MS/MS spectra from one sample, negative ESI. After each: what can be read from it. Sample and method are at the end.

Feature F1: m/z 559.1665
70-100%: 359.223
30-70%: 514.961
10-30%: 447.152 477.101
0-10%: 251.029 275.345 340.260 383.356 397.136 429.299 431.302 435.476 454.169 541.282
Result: Best ion formula, uncertain: C24H31O15-. Confidence 0.54. Retention 39.9 min. CE 35.
Peak assignments: 397.136 = C15H25O12- loss of C9H6O3; 447.152 = C19H27O12- loss of C5H4O3

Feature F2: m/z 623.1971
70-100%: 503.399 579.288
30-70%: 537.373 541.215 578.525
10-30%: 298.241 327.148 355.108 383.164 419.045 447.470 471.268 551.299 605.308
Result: Best ion formula, uncertain: C29H35O15-. A better scan would help confirm this. Some main peaks are unassigned, so the spectrum may be mixed. Retention 40.1 min. CE 35.

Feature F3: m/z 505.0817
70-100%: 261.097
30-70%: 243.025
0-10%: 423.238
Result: Candidate ion formulas, none certain: C15H27N2O11P2S- (score 0.12, explains 90%). Retention 40.4 min. CE 35.

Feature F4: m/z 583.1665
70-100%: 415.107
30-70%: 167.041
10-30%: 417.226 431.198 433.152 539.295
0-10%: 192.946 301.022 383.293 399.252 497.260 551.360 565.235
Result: Best ion formula, uncertain: C26H31O15-. A better scan would help confirm this. Retention 40.7 min. CE 35.

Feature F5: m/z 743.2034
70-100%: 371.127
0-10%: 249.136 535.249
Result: Best ion formula, uncertain: C32H39O20-. A better scan would help confirm this. Retention 41.2 min. CE 35.

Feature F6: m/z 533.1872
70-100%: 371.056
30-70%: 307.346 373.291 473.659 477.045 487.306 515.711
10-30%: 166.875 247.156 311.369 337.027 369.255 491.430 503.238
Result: Best ion formula, uncertain: C23H33O14-. Another ion of the same compound would help confirm this. Some main peaks are unassigned, so the spectrum may be mixed. Retention 41.2 min. CE 35.

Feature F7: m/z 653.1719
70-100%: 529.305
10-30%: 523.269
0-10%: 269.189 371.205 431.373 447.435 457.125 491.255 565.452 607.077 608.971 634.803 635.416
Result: Best ion formula, uncertain: C29H33O17-. Some main peaks are unassigned, so the spectrum may be mixed. Retention 41.4 min. CE 35.

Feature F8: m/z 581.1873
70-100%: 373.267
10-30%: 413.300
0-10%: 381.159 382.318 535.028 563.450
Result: Best ion formula, uncertain: C27H33O14-. A better scan would help confirm this. Some main peaks are unassigned, so the spectrum may be mixed. Retention 41.9 min. CE 35.

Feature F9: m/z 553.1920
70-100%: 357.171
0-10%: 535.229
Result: Candidate ion formulas, none certain: C26H33O13- (score 0.84, explains 72%). If right, neutral C26H34O13, [M-H]-. Retention 42.3 min. CE 35.

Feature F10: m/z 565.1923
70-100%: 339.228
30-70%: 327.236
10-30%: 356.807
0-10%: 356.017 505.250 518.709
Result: Best ion formula, uncertain: C27H33O13-. A better scan would help confirm this. Some main peaks are unassigned, so the spectrum may be mixed. Retention 42.7 min. CE 35.

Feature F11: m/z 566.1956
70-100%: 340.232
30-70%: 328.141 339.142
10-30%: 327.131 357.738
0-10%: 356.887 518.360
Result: Best ion formula, uncertain: C27H33O13-. What was isolated is the M+1 isotope of that ion. Retention 42.7 min. CE 35.

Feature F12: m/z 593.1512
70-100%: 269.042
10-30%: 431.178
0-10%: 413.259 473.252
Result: Best ion formula, uncertain: C27H29O15-. Another ion of the same compound would help confirm this. Retention 43.2 min. CE 35.

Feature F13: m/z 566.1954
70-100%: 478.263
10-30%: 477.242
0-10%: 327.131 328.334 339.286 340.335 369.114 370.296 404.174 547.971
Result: Best ion formula, uncertain: C27H33O13-. What was isolated is the M+1 isotope of that ion. Retention 43.3 min. CE 35.

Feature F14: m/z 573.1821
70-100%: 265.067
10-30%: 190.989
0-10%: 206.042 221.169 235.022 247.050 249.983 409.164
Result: Unassigned. Retention 43.5 min. CE 35.

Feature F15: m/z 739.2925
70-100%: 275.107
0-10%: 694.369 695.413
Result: Candidate ion formulas, none certain: C34H47N2O16- (score 0.43, explains 56%). Retention 43.7 min. CE 35.

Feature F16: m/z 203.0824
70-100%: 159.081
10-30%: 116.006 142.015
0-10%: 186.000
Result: Composition C11H11N2O2-; not identified further. A better scan would help confirm this. Retention 44.3 min. CE 35.

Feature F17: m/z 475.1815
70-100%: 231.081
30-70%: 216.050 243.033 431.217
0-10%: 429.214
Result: Best ion formula, uncertain: C19H32NaO12-. Another ion of the same compound would help confirm this. The spectrum may be mixed. Retention 44.4 min. CE 35.

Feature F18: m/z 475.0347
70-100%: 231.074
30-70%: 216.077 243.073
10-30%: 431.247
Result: No annotation. The spectrum may be mixed. Retention 44.4 min. CE 35.

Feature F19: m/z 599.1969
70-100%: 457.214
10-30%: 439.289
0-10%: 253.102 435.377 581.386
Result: Best ion formula, uncertain: C27H35O15-. A better scan would help confirm this. Some main peaks are unassigned, so the spectrum may be mixed. Retention 44.5 min. CE 35.

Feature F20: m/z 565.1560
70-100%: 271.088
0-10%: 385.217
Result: Best ion formula, uncertain: C26H29O14-. Another ion of the same compound would help confirm this. Some main peaks are unassigned, so the spectrum may be mixed. Retention 44.8 min. CE 35.

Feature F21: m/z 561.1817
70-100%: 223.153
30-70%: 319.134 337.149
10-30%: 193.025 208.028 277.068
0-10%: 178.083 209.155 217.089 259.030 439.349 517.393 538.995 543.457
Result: Candidate ion formulas, none certain: C18H34N4O14P- (score 0.79, explains 75%). Under C18H34N4O14P-: fragments: 337.149 C8H26N4O8P-, 277.068 C9H13N2O8-, 259.030 C6H11O11-, 209.155 C13H21O2-, 193.025 C8H5N2O4-, 178.083 C5H12N3O4-. Retention 44.8 min. CE 35.

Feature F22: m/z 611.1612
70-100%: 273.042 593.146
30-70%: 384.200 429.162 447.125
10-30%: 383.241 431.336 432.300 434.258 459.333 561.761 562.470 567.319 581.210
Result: Best ion formula, uncertain: C27H31O16-. Retention 44.8 min. CE 35.

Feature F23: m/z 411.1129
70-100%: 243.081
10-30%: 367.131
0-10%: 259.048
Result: Candidate ion formulas, none certain: C11H29N2O8P2S- (score 0.18, explains 100%). Retention 44.8 min. CE 35.

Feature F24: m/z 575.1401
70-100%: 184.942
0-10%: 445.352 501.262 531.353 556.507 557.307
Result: Best ion formula, uncertain: C27H27O14-. A better scan would help confirm this. Some main peaks are unassigned, so the spectrum may be mixed. Retention 45.2 min. CE 35.

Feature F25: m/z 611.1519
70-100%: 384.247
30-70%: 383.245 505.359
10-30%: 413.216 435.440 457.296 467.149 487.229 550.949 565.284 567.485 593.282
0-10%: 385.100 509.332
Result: Best ion formula, uncertain: C27H29O16-. What was isolated is the M+2 isotope of that ion. Retention 45.3 min. CE 35.

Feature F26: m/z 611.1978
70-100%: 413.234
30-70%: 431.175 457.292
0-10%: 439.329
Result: Best ion formula, uncertain: C28H35O15-. Confidence 0.81. Retention 46.3 min. CE 35.
Chance of each structure for C28H36O15 [M-H]-: Neohesperidin dihydrochalcone, COc1ccc(CCC(=O)c2c(O)cc(OC3OC(CO)C(O)C(O)C3OC3OC(C)C(O)C(O)C3O)cc2O)cc1O 26%; COc1ccc(CCC(=O)c2c(O)cc(OC3C(OC4C(O)OC(CO)C(O)C4O)OC(C)C(O)C3O)cc2O)cc1O 4%; none of these 70%

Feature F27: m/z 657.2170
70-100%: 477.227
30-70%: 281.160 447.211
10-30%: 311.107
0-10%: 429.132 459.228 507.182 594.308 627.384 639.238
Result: Best ion formula, uncertain: C30H29N10O8-. Confidence 0.71. Retention 46.4 min. CE 35.

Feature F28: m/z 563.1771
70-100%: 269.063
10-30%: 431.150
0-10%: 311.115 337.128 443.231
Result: Best ion formula, uncertain: C27H31O13-. The spectrum may be mixed. Retention 46.8 min. CE 35.

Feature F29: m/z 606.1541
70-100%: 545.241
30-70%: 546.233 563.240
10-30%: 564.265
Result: Composition C28H29O15-; not identified further. What was isolated is the M+1 isotope of that ion. Retention 46.9 min. CE 35.

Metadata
Listed for the study as a whole: Petroselinum crispum, blank sample
MS platform: LTQ-FT (Thermo Fisher Scientific)
Sample: tissue: root; treatment: cultivation shelf grown, 34S labeled; organism: Petroselinum crispum; cultivar: Paramount
Study: LC-MS analysis of parsley
